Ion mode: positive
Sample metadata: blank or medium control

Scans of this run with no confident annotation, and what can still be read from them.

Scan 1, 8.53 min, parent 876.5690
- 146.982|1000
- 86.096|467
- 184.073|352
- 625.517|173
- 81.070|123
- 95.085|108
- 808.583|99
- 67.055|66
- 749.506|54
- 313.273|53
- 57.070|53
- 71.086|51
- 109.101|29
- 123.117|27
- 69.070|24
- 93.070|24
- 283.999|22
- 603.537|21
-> Formula: undetermined. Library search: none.

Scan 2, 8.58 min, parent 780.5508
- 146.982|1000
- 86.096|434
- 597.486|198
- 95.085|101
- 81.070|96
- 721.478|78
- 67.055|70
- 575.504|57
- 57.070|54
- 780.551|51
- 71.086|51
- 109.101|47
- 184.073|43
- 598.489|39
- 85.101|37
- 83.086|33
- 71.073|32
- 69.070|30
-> Likely formula C42H80NO8P ([M+Na]+, ion C42H80NNaO8P+). Confidence 0.82.
Assigned peaks: m/z 57.070 C4H9+; m/z 67.055 C5H7+; m/z 71.086 C5H11+; m/z 81.070 C6H9+; m/z 86.096 C5H12N+; m/z 95.085 C7H11+; m/z 109.101 C8H13+; m/z 146.982 C2H5NaO4P+; m/z 721.478 C39H71NaO8P+ (loss of C3H9N); m/z 780.551 precursor

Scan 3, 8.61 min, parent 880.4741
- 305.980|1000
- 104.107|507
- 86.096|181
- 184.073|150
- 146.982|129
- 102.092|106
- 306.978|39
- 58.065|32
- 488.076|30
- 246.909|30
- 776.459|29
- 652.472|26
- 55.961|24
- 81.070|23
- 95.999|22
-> Formula: undetermined. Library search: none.

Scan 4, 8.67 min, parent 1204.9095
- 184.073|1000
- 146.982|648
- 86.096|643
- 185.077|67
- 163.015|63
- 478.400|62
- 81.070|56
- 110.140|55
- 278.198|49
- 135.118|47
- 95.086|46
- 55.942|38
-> Likely the lipid LPC 23:0 (C31H64NO7P, [2M+NH4]+). Another ion of the same compound would help confirm this. Confidence 0.83.
Assigned peaks: m/z 81.070 C6H9+; m/z 86.096 C5H12N+; m/z 95.086 C7H11+

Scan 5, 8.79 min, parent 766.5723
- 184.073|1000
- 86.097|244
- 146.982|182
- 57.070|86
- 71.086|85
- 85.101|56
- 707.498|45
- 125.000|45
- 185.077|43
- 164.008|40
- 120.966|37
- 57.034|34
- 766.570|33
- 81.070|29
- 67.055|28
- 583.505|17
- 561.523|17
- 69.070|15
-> Best ion formula, uncertain: C44H81NO7P+. Likely class: Glycerophospholipids. Confidence 0.79.
Assigned peaks: m/z 57.070 C4H9+; m/z 71.086 C5H11+; m/z 85.101 C6H13+; m/z 86.097 C5H12N+; m/z 125.000 C2H6O4P+; m/z 184.073 C5H15NO4P+; m/z 707.498 C41H72O7P+ (loss of C3H9N); m/z 766.570 precursor

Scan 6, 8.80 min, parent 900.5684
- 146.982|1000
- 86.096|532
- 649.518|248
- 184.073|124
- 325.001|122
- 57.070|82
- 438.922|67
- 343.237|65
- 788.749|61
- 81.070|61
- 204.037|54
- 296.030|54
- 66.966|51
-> Best ion formula, uncertain: C49H84NNaO10P+. Another ion of the same compound would help confirm this. Confidence 0.83.
Assigned peaks: m/z 57.070 C4H9+; m/z 81.070 C6H9+; m/z 86.096 C5H12N+; m/z 146.982 C2H5NaO4P+

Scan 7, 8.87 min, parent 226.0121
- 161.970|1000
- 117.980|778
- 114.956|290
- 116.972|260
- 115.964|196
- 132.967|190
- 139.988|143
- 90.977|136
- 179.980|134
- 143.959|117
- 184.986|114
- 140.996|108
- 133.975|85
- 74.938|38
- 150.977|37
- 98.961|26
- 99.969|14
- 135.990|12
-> Likely inorganic or metal-containing ion. Confidence 0.80.

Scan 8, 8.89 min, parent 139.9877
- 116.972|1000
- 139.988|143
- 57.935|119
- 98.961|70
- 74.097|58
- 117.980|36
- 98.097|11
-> Likely inorganic or metal-containing ion. Confidence 0.80.

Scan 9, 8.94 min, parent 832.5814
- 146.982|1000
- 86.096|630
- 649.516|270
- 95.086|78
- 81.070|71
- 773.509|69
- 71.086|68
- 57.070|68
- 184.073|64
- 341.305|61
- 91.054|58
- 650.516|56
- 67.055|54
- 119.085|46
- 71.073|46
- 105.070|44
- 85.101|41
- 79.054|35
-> Likely formula C46H84NO8P ([M+Na]+, ion C46H84NNaO8P+). Confidence 0.85.
Assigned peaks: m/z 57.070 C4H9+; m/z 67.055 C5H7+; m/z 71.086 C5H11+; m/z 81.070 C6H9+; m/z 85.101 C6H13+; m/z 86.096 C5H12N+; m/z 91.054 C7H7+; m/z 95.086 C7H11+; m/z 105.070 C8H9+; m/z 119.085 C9H11+; m/z 146.982 C2H5NaO4P+; m/z 341.305 C21H41O3+; m/z 773.509 C43H75NaO8P+ (loss of C3H9N)

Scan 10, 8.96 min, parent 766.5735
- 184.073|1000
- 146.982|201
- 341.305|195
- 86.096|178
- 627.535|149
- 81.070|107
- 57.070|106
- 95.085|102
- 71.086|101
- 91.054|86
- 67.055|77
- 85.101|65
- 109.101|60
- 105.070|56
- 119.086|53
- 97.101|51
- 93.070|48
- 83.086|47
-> Best ion formula, uncertain: C44H81NO7P+. Confidence 0.79.
Assigned peaks: m/z 57.070 C4H9+; m/z 67.055 C5H7+; m/z 71.086 C5H11+; m/z 81.070 C6H9+; m/z 83.086 C6H11+; m/z 85.101 C6H13+; m/z 86.096 C5H12N+; m/z 91.054 C7H7+; m/z 93.070 C7H9+; m/z 95.085 C7H11+; m/z 97.101 C7H13+; m/z 105.070 C8H9+; m/z 109.101 C8H13+; m/z 119.086 C9H11+; m/z 184.073 C5H15NO4P+; m/z 341.305 C21H41O3+; m/z 627.535 C41H71O4+

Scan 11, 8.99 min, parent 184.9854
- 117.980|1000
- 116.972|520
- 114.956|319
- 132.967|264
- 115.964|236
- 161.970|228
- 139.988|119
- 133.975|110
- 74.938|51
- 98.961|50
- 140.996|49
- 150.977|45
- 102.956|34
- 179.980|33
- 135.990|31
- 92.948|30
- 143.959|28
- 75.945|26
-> Likely inorganic or metal-containing ion. Confidence 0.80.

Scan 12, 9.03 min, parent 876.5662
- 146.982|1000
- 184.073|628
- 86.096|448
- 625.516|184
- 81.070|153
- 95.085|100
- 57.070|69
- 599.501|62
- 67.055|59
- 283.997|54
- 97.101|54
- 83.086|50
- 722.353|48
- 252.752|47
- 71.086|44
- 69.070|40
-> Formula: undetermined. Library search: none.

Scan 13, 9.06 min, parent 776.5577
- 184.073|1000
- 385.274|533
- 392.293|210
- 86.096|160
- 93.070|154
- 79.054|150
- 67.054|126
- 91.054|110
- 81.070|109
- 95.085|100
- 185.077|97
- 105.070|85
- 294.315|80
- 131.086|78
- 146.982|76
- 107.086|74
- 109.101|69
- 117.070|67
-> Best ion formula, uncertain: C45H79NO7P+. Confidence 0.85.
Assigned peaks: m/z 67.054 C5H7+; m/z 79.054 C6H7+; m/z 81.070 C6H9+; m/z 86.096 C5H12N+; m/z 91.054 C7H7+; m/z 93.070 C7H9+; m/z 95.085 C7H11+; m/z 105.070 C8H9+; m/z 107.086 C8H11+; m/z 109.101 C8H13+; m/z 117.070 C9H9+; m/z 131.086 C10H11+; m/z 184.073 C5H15NO4P+; m/z 294.315 C20H40N+

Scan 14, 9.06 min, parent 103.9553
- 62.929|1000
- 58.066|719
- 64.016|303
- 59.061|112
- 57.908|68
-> Formula: undetermined. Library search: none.

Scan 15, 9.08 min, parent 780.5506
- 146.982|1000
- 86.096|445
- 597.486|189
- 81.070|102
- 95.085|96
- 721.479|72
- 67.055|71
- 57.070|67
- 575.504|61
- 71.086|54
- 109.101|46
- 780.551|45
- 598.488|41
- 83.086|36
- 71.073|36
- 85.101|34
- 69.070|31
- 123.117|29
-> Likely formula C42H80NO8P ([M+Na]+, ion C42H80NNaO8P+). Likely class: Glycerophospholipids. Confidence 0.82.
Assigned peaks: m/z 57.070 C4H9+; m/z 67.055 C5H7+; m/z 71.086 C5H11+; m/z 81.070 C6H9+; m/z 86.096 C5H12N+; m/z 95.085 C7H11+; m/z 109.101 C8H13+; m/z 146.982 C2H5NaO4P+; m/z 721.479 C39H71NaO8P+ (loss of C3H9N); m/z 780.551 precursor

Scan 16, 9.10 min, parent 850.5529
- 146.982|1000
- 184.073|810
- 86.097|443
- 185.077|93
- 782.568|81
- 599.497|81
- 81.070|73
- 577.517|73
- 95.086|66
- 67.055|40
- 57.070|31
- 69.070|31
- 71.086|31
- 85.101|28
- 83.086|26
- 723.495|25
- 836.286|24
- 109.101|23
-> Formula: undetermined. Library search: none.

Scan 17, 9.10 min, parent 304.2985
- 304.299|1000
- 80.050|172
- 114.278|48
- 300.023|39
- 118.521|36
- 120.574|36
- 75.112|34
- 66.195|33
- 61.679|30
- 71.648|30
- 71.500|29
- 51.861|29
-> Composition C21H38N+; not identified further. This scan alone may not settle the call.

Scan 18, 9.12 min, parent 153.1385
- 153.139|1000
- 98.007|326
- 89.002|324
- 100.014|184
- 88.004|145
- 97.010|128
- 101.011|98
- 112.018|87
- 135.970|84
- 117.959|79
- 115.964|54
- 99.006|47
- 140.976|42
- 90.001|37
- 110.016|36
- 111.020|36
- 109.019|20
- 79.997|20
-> Best ion formula, uncertain: C9H17N2+. Another ion of the same compound would help confirm this. Some main peaks are unassigned, so the spectrum may be mixed.

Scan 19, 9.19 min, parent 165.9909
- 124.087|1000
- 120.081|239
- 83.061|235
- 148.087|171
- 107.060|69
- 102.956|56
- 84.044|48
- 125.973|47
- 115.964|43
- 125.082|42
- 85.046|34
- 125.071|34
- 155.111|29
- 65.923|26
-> Formula: undetermined. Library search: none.

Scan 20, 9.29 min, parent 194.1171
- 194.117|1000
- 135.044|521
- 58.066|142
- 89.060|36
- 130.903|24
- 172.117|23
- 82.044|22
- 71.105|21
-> Best ion formula, uncertain: C11H16NO2+. Confidence 0.66.
Structure candidates for C11H16NO2 [M]+, most likely first: (3-carboxyphenyl)methyl-trimethylazanium, C[N+](C)(C)Cc1cccc(C(=O)O)c1, p=34%; (4-carboxyphenyl)methyl-trimethylazanium, C[N+](C)(C)Cc1ccc(C(=O)O)cc1, p=5%; other, p=61%
Assigned peaks: m/z 58.066 C3H8N+; m/z 135.044 C8H7O2+ (loss of C3H9N); m/z 194.117 precursor

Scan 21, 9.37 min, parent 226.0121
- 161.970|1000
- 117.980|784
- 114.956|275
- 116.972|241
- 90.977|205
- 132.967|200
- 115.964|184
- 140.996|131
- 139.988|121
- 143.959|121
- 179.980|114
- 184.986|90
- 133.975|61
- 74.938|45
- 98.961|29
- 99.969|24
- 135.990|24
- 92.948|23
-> Likely inorganic or metal-containing ion. Confidence 0.80.

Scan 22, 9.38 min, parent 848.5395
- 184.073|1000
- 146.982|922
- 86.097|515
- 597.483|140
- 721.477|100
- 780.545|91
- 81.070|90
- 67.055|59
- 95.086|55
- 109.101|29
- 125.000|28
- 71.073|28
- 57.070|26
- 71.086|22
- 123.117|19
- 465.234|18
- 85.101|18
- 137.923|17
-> Formula: undetermined. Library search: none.

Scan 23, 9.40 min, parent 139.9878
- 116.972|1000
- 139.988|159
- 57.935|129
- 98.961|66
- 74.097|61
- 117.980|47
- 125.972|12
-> Likely inorganic or metal-containing ion. Confidence 0.80.

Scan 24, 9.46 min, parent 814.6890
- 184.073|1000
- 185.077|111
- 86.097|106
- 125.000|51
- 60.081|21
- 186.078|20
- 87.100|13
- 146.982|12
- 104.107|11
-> Lipid SM 42:2;O2 (C47H93N2O6P, [M+H]+); chains and positions are not fixed. What was isolated is the M+1 isotope of that ion. Confidence 0.92.

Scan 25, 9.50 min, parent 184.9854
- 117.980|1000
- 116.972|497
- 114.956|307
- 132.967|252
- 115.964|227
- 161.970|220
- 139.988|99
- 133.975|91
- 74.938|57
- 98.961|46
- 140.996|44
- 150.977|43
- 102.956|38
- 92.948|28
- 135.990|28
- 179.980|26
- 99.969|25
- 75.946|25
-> Likely inorganic or metal-containing ion. Confidence 0.80.
